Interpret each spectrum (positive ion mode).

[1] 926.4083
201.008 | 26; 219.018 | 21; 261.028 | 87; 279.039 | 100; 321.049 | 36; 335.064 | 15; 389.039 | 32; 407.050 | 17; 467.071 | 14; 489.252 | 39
Formula: undetermined. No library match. Elutes at 255 s.

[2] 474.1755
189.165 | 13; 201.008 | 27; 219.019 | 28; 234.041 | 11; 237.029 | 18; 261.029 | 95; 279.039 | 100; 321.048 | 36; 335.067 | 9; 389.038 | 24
Formula: undetermined. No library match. Elutes at 217 s.

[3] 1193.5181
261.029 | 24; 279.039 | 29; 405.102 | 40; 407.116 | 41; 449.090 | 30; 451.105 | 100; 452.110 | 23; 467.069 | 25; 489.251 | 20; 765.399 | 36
Likely formula C53H86O28 ([M+Na]+, ion C53H86NaO28+). Class: Prenol lipids. This ion alone may not settle the call. Estimated probability 0.77. Elutes at 235 s.

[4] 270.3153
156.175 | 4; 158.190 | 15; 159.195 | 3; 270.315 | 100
Likely Dimethyldioctylammonium, CCCCCCCC[N+](C)(C)CCCCCCCC (C18H40N, [M]+). Class: Organonitrogen compounds. Estimated probability 0.83. Elutes at 325 s.
Candidates for C18H40N [M]+, with the chance of each: Dimethyldioctylammonium, CCCCCCCC[N+](C)(C)CCCCCCCC, p=83% | something else, p=17%
Fragment ions: m/z 270.315 C18H40N+ (precursor) | m/z 158.190 C10H24N+ | m/z 156.175 C10H22N+

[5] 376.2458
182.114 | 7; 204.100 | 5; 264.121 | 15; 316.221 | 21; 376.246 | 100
Best ion formula, uncertain: C20H35NNaO4+. Estimated probability 0.72. Elutes at 405 s.
Fragment ions: m/z 376.246 C20H35NNaO4+ (precursor) | m/z 264.121 C12H19NNaO4+ | m/z 182.114 C8H17NNaO2+

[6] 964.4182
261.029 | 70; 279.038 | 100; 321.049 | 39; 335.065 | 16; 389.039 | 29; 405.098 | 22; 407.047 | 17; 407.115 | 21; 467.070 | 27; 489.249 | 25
Formula: undetermined. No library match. Elutes at 272 s.

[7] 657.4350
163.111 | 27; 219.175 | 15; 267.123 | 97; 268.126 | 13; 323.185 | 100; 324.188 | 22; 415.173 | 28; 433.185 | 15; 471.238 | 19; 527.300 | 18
[M+H]+ of C39H60O8; best candidate, uncertain: CC(C)(C)c1cc(CCC(=O)OCC(CO)(CO)COC(=O)CCc2cc(C(C)(C)C)c(O)c(C(C)(C)C)c2)cc(C(C)(C)C)c1O. Class: Benzene and substituted derivatives. Estimated probability 0.65. Elutes at 440 s.
Candidates for C39H60O8 [M+H]+, with the chance of each: CC(C)(C)c1cc(CCC(=O)OCC(CO)(CO)COC(=O)CCc2cc(C(C)(C)C)c(O)c(C(C)(C)C)c2)cc(C(C)(C)C)c1O, p=65% | CC(C)(C)c1cc(CCC(=O)OCC(C)(COC(=O)CCc2cc(C(C)(C)C)c(O)c(C(C)(C)C)c2)C(O)O)cc(C(C)(C)C)c1O, p=7% | something else, p=28%
Fragment ions: m/z 527.300 C31H43O7+ | m/z 471.238 C27H35O7+ | m/z 433.185 C23H29O8+ | m/z 415.173 C23H27O7+ | m/z 323.185 C18H27O5+ | m/z 267.123 C14H19O5+ | m/z 219.175 C15H23O+ | m/z 163.111 C11H15O+

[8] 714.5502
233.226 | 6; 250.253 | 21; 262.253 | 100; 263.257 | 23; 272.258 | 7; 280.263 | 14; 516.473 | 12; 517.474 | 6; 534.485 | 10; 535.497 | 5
Tentatively the lipid HexCer 34:2;O3 (C40H75NO9, [M+H]+). Estimated probability 0.53. Elutes at 521 s.
Fragment ions: m/z 534.485 C34H64NO3+ | m/z 517.474 C38H61+ | m/z 280.263 C18H34NO+ | m/z 272.258 C16H34NO2+ | m/z 262.253 C18H32N+ | m/z 250.253 C17H32N+ | m/z 233.226 C17H29+

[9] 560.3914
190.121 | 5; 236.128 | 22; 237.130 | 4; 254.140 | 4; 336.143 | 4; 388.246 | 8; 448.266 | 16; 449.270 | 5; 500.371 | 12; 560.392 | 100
Likely formula C31H55NO6 ([M+Na]+, ion C31H55NNaO6+). Estimated probability 0.81. Elutes at 505 s.
Fragment ions: m/z 560.392 C31H55NNaO6+ (precursor) | m/z 500.371 C29H51NNaO4+ | m/z 448.266 C23H39NNaO6+ | m/z 388.246 C21H35NNaO4+ | m/z 336.143 C15H23NNaO6+ | m/z 254.140 C13H20NO4+ | m/z 236.128 C13H18NO3+

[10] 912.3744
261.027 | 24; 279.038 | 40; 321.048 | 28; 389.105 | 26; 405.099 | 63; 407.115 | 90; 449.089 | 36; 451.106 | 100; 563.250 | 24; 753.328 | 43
Formula: undetermined. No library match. Elutes at 242 s.

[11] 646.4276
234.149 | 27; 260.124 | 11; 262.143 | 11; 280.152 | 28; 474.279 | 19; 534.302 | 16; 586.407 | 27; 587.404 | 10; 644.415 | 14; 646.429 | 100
Best ion formula, uncertain: C35H61NNaO8+. A better scan would help confirm this. Estimated probability 0.76. Elutes at 497 s.
Fragment ions: m/z 646.429 C35H61NNaO8+ (precursor) | m/z 586.407 C33H57NNaO6+ | m/z 534.302 C27H45NNaO8+ | m/z 474.279 C25H41NNaO6+ | m/z 260.124 C13H19NNaO3+ | m/z 234.149 C14H20NO2+

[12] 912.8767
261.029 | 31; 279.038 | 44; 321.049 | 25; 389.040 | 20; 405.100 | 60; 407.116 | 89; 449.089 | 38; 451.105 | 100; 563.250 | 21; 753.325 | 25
Formula: undetermined. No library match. Elutes at 241 s.

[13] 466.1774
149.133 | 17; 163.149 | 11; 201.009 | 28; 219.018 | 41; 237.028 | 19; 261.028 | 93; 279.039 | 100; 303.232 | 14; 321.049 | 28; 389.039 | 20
Low-mass fragments fit 163.149 C12H19+, 149.133 C11H17+. Formula: undetermined. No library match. Elutes at 240 s.

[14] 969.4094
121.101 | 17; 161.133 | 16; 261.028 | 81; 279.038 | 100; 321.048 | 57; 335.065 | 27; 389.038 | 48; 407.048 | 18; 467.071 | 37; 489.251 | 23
Low-mass fragments fit 161.133 C12H17+. Formula: undetermined. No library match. Elutes at 257 s.

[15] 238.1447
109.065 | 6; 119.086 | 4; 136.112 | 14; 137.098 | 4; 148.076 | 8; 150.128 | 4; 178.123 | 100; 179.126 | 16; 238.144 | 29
Likely formula C13H19NO3 ([M+H]+, ion C13H20NO3+). Estimated probability 0.86. Elutes at 260 s.
Fragment ions: m/z 238.144 C13H20NO3+ (precursor) | m/z 178.123 C11H16NO+ | m/z 148.076 C9H10NO+ | m/z 136.112 C9H14N+ | m/z 109.065 C7H9O+

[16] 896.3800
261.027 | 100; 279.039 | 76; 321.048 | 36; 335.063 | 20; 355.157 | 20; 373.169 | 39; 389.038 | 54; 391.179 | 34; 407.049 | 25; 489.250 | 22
Formula: undetermined. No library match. Elutes at 251 s.

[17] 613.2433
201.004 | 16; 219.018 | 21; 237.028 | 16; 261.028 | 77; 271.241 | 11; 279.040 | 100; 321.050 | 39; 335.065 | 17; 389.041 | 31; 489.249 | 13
Formula: undetermined. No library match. Elutes at 224 s.

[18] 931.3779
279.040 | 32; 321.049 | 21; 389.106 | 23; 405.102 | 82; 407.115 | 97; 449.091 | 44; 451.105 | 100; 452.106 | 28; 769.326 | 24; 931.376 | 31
Best ion formula, uncertain: C41H64NaO22+. Estimated probability 0.69. Elutes at 217 s.

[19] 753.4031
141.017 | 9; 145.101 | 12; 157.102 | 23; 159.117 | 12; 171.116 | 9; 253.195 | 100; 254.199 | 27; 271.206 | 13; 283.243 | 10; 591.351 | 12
Likely formula C39H60O14 ([M+H]+, ion C39H61O14+). Class: Steroids and steroid derivatives. Estimated probability 0.79. Elutes at 220 s.
Fragment ions: m/z 591.351 C33H51O9+ | m/z 283.243 C21H31+ | m/z 271.206 C19H27O+ | m/z 253.195 C19H25+ | m/z 171.116 C13H15+ | m/z 159.117 C12H15+ | m/z 157.102 C12H13+ | m/z 145.101 C11H13+ | m/z 141.017 C6H5O4+

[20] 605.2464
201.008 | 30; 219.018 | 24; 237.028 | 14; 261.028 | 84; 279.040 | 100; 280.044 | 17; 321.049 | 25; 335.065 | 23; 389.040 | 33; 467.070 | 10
Formula: undetermined. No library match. Elutes at 234 s.

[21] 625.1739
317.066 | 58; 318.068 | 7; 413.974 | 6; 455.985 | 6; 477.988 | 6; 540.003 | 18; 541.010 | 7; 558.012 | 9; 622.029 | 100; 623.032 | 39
The ion is C28H33O16+. Some main peaks are unassigned, so the spectrum may be mixed. Elutes at 179 s.

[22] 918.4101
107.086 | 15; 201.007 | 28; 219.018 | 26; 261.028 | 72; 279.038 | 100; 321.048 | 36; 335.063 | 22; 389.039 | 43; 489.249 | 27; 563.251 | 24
Low-mass fragments fit 107.086 C8H11+. Formula: undetermined. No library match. Elutes at 269 s.

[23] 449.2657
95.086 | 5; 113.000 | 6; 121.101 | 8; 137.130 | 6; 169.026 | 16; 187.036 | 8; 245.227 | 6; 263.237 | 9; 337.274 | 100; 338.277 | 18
[M+H]+ of C22H41O7P; a weak lead is CCCCCC=CCC=CCCCCCCCC(=O)OCC(O)COP(=O)(O)OC or something close to it. Estimated probability 0.60. Elutes at 372 s.
Candidates for C22H41O7P [M+H]+, with the chance of each: CCCCCC=CCC=CCCCCCCCC(=O)OCC(O)COP(=O)(O)OC, p=60% | CCCCCC=CCC=CCCCCCCCC(=O)OC(CO)COP(=O)(O)OC (in silico), p=4% | something else, p=36%
Fragment ions: m/z 337.274 C21H37O3+ | m/z 263.237 C18H31O+ | m/z 245.227 C18H29+ | m/z 187.036 C4H12O6P+ | m/z 169.026 C4H10O5P+ | m/z 121.101 C9H13+ | m/z 113.000 CH6O4P+ | m/z 95.086 C7H11+

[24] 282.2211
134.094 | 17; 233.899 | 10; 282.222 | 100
The ion is C20H28N+. A better scan would help confirm this. Elutes at 462 s.

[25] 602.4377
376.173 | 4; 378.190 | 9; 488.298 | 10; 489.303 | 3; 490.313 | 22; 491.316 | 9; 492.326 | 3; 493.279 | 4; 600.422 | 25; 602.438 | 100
Best ion formula, uncertain: C34H61NNaO6+. A better scan would help confirm this. Estimated probability 0.86. Elutes at 534 s.
Fragment ions: m/z 602.438 C34H61NNaO6+ (precursor) | m/z 492.326 C26H47NNaO6+ | m/z 490.313 C26H45NNaO6+ | m/z 488.298 C26H43NNaO6+ | m/z 378.190 C18H29NNaO6+ | m/z 376.173 C18H27NNaO6+

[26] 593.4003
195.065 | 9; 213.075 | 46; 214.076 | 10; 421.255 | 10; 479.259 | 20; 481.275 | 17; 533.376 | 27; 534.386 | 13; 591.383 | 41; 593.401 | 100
[M+Na]+ of C32H58O8; best candidate, uncertain: tris(2-ethylhexyl) 2-acetyloxypropane-1,2,3-tricarboxylate, CCCCC(CC)COC(=O)CC(CC(=O)OCC(CC)CCCC)(OC(C)=O)C(=O)OCC(CC)CCCC. Estimated probability 0.58. Elutes at 525 s.
Candidates for C32H58O8 [M+Na]+, with the chance of each: tris(2-ethylhexyl) 2-acetyloxypropane-1,2,3-tricarboxylate, CCCCC(CC)COC(=O)CC(CC(=O)OCC(CC)CCCC)(OC(C)=O)C(=O)OCC(CC)CCCC, p=58% | CC(=O)OC(CC(=O)OCCCCCC(C)C)(CC(=O)OCCCCCC(C)C)C(=O)OCCCCCC(C)C, p=6% | something else, p=36%
Fragment ions: m/z 593.401 C32H58NaO8+ (precursor) | m/z 481.275 C24H42NaO8+ | m/z 479.259 C24H40NaO8+ | m/z 421.255 C22H38NaO6+ | m/z 213.075 C10H13O5+ | m/z 195.065 C10H11O4+

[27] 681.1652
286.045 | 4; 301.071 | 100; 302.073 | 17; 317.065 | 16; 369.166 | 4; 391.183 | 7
[M+H]+ of C30H32O18; a weak lead is Chrysoeriol 7-O-(6''-malonyl-apiosyl-glucoside), COc1cc(-c2cc(=O)c3c(O)cc(OC4OC(COC(=O)CC(=O)O)C(O)C(O)C4OC4OCC(O)(CO)C4O)cc3o2)ccc1O or something close to it. Class: Flavonoids. Estimated probability 0.51. Elutes at 195 s.
Fragment ions: m/z 317.065 C16H13O7+ | m/z 301.071 C16H13O6+

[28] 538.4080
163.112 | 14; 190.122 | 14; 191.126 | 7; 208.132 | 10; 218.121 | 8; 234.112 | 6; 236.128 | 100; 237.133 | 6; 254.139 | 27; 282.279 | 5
Best ion formula, uncertain: C31H56NO6+. Estimated probability 0.65. Elutes at 504 s.
Fragment ions: m/z 282.279 C18H36NO+ | m/z 254.139 C13H20NO4+ | m/z 236.128 C13H18NO3+ | m/z 234.112 C13H16NO3+ | m/z 208.132 C12H18NO2+ | m/z 190.122 C12H16NO+ | m/z 163.112 C11H15O+

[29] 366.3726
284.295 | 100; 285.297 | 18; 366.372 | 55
[M+H]+ of C24H47NO; a weak lead is N-cyclohexyloctadecanamide, CCCCCCCCCCCCCCCCCC(=O)NC1CCCCC1 or something close to it. Estimated probability 0.66. Elutes at 537 s.
Candidates for C24H47NO [M+H]+, with the chance of each: N-cyclohexyloctadecanamide, CCCCCCCCCCCCCCCCCC(=O)NC1CCCCC1, p=66% | something else, p=34%
Fragment ions: m/z 366.372 C24H48NO+ (precursor) | m/z 284.295 C18H38NO+

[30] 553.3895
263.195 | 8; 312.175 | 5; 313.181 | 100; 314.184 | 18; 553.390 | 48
Likely formula C30H58O5S ([M+Na]+, ion C30H58NaO5S+). Estimated probability 0.71. Elutes at 560 s.
Candidates for C30H58O5S [M+Na]+, with the chance of each: Didodecyl 3,3'-sulphinylbispropionate, CCCCCCCCCCCCOC(=O)CC[S+]([O-])CCC(=O)OCCCCCCCCCCCC, p=37% | something else, p=63%

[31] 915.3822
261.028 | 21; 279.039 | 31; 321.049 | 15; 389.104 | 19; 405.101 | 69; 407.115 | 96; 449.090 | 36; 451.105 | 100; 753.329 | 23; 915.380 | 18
Neutral losses: C6H10O5 to 753.329. Formula: undetermined. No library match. Elutes at 240 s.

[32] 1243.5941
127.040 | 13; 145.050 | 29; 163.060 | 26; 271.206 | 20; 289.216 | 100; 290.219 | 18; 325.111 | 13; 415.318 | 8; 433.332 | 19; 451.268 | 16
[M+H]+ of C57H94O29; a weak lead is CC1CCC2(OC1)OC1CC3C4CCC5CC(OC6OC(CO)C(O)C(OC7OC(CO)C(OC8OC(CO)C(O)C(OC9OC(CO)C(O)C(O)C9O)C8OC8OC(CO)C(O)C(O)C8O)C(O)C7O)C6O)C(O)CC5(C)C4CCC3(C)C1C2C or something close to it. Estimated probability 0.52. Elutes at 189 s.
Fragment ions: m/z 451.268 C25H39O7+ | m/z 433.332 C27H45O4+ | m/z 415.318 C27H43O3+ | m/z 325.111 C12H21O10+ | m/z 289.216 C19H29O2+ | m/z 271.206 C19H27O+ | m/z 163.060 C6H11O5+ | m/z 145.050 C6H9O4+

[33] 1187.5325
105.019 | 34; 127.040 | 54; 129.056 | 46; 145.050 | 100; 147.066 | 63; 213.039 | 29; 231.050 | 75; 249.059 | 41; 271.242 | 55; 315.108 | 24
Low-mass fragments fit 105.019 C3H5O4+. Formula: undetermined. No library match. Elutes at 225 s.

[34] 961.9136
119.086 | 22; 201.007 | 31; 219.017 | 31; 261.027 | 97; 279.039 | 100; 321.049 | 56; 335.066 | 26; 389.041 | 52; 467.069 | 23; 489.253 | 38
Low-mass fragments fit 119.086 C9H11+. Formula: undetermined. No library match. Elutes at 274 s.

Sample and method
Organism: Capsicum annuum
Instrument: maXis
Method: maXis QTOF, C18, positive mode
Material: fruit
Project: 3D Nightshade MaXis
